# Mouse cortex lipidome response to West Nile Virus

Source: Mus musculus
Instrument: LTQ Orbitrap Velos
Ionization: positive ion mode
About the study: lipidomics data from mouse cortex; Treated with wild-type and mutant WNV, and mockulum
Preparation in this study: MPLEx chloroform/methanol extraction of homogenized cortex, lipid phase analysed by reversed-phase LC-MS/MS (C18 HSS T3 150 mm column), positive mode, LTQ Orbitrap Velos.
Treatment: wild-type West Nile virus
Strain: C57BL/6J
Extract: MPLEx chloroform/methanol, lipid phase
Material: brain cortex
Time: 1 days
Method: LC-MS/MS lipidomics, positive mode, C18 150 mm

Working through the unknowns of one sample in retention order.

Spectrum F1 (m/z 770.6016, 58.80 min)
146.9816:24[C2H5NaO4P+] 565.5543:38[C37H73O3+] 587.5364:12[C37H72NaO3+ loss of C5H14NO4P] 711.5289:100[C39H77NaO7P+ loss of C3H9N] 770.6028:27[precursor]
Interpretation: C42H86NNaO7P+; most likely C42H86NO7P as [M+Na]+. No structure assigned. Class: Glycerophospholipids.

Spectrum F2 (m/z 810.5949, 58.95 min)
184.1488:5 627.6147:28 630.7487:16 648.7377:4 751.5881:100[C44H82NO6P+•]
Interpretation: Tentatively the lipid PC 38:4 (C46H84NO8P, [M+H]+). A better scan would help confirm this.

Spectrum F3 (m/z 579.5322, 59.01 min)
95.0855:50[C7H11+] 97.1011:21[C7H13+] 109.1011:39[C8H13+] 111.1168:11[C8H15+] 123.1167:22[C9H15+] 125.1323:4[C9H17+] 137.1323:12[C10H17+] 142.1588:3 151.1476:4[C11H19+] 165.1635:3[C12H21+] 179.1790:2 221.2258:2[C16H29+] 239.2365:13[C16H31O+] 249.2569:3[C18H33+] 267.2676:8[C18H35O+] 284.2949:3 294.2782:2 295.2819:3 296.2941:3 297.2977:3 308.2922:2 309.2984:3 310.3088:2 311.3131:3 312.3282:4 313.3209:5 450.4291:5 579.5338:100[precursor]
Interpretation: Best ion formula, uncertain: C37H71O4+.

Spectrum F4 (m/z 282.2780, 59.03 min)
95.0854:11[C7H11+ loss of C11H25NO] 97.0647:4[C6H9O+ loss of C12H27N] 97.1011:15[C7H13+ loss of C11H23NO] 100.0756:7[C5H10NO+ loss of C13H26] 109.1010:8[C8H13+ loss of C10H23NO] 111.0803:6[C7H11O+ loss of C11H25N] 111.1167:12[C8H15+ loss of C10H21NO] 114.0912:12[C6H12NO+ loss of C12H24] 121.1010:8[C9H13+ loss of C9H23NO] 123.1166:6[C9H15+ loss of C9H21NO] 125.0959:5[C8H13O+ loss of C10H23N] 125.1323:4[C9H17+ loss of C9H19NO] 128.1068:9[C7H14NO+ loss of C11H22] 135.1166:13[C10H15+ loss of C8H21NO] 137.1322:4[C10H17+ loss of C8H19NO] 139.1114:5[C9H15O+ loss of C9H21N] 142.1223:7[C8H16NO+ loss of C10H20] 149.1322:12[C11H17+ loss of C7H19NO] 153.1271:4[C10H17O+ loss of C8H19N] 156.1379:5[C9H18NO+ loss of C9H18] 163.1478:8 170.1537:4[C10H20NO+ loss of C8H16] 177.1635:5 184.1692:4[C11H22NO+ loss of C7H14] 191.1792:4 247.2415:36[C18H31+ loss of H2O + NH3] 265.2521:33[C18H33O+ loss of NH3] 282.2787:100[precursor]
Interpretation: Tentatively the lipid FA 18:1 amide (C18H35NO, [M+H]+).

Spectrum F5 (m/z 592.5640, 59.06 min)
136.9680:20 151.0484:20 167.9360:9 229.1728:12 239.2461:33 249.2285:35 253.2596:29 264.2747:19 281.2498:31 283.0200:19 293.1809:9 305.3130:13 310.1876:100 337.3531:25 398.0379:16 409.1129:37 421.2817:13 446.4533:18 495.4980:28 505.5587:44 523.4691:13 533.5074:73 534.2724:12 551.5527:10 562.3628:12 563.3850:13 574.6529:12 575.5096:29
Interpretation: Best ion formula, uncertain: C38H74NO3+.

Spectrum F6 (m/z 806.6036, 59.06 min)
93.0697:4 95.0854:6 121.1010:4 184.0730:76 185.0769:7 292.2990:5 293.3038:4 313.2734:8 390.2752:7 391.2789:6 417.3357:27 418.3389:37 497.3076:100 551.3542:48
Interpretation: Best ion formula, uncertain: C47H85NO7P+. A better scan would help confirm this.

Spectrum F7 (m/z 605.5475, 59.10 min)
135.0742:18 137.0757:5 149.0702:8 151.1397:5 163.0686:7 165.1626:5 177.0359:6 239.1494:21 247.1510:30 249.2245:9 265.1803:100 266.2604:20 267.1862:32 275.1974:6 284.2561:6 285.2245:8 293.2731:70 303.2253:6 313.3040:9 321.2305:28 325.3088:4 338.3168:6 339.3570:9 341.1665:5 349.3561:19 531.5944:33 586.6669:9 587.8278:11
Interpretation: The ion is C39H73O4+. A better scan would help confirm this.

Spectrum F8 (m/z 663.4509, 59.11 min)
439.2028:13[C26H32O4P+] 495.2647:100[C30H40O4P+ loss of C12H24] 551.3278:65[C34H48O4P+ loss of C8H16] 607.3900:16[C38H56O4P+ loss of C4H8]
Interpretation: [M+H]+ of C42H63O4P, probably Tris(2,4-di-tert-butylphenyl)phosphate, CC(C)(C)c1ccc(OP(=O)(Oc2ccc(C(C)(C)C)cc2C(C)(C)C)Oc2ccc(C(C)(C)C)cc2C(C)(C)C)c(C(C)(C)C)c1. Class: Organic phosphoric acids and derivatives.
Possible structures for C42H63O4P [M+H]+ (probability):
- Tris(2,4-di-tert-butylphenyl)phosphate, CC(C)(C)c1ccc(OP(=O)(Oc2ccc(C(C)(C)C)cc2C(C)(C)C)Oc2ccc(C(C)(C)C)cc2C(C)(C)C)c(C(C)(C)C)c1, p=0.80
- tris(3,5-ditert-butylphenyl) phosphate, CC(C)(C)c1cc(OP(=O)(Oc2cc(C(C)(C)C)cc(C(C)(C)C)c2)Oc2cc(C(C)(C)C)cc(C(C)(C)C)c2)cc(C(C)(C)C)c1, p=0.04
- not listed, p=0.16

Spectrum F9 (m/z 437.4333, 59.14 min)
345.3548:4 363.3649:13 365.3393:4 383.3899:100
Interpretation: Best ion formula, uncertain: C29H57O2+. This ion alone may not settle the call.

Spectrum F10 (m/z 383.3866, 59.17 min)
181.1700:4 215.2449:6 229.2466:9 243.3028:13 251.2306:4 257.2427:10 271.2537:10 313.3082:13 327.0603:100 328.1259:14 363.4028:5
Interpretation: Best ion formula, uncertain: C25H51O2+. A better scan would help confirm this. Some main peaks are unassigned, so the spectrum may be mixed.

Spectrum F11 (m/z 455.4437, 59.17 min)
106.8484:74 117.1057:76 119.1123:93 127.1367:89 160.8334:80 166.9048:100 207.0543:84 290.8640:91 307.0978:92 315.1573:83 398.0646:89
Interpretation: Best ion formula, uncertain: C29H59O3+. A better scan would help confirm this.

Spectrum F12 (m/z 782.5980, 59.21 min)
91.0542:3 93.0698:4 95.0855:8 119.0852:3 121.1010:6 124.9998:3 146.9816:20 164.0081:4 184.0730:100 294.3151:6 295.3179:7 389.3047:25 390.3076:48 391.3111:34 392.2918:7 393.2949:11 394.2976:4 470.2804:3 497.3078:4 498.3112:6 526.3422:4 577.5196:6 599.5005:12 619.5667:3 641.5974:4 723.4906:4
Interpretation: Low-mass fragments fit 121.1010 C9H13+, 95.0855 C7H11+.

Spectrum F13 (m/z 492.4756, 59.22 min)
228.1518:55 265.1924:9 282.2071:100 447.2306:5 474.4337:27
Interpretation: The ion is C32H62NO2+. A better scan would help confirm this. Some main peaks are unassigned, so the spectrum may be mixed.

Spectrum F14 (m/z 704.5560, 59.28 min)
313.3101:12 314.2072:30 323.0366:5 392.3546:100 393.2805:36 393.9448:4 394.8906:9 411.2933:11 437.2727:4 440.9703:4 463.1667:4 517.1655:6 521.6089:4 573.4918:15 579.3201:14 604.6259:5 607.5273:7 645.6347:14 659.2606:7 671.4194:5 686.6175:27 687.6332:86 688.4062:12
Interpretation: Best ion formula, uncertain: C39H79NO7P+.

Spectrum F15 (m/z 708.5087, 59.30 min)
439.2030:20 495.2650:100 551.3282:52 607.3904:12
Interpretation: Ranked ion formulas (unconfirmed): C44H71NO4P+, score 0.16.
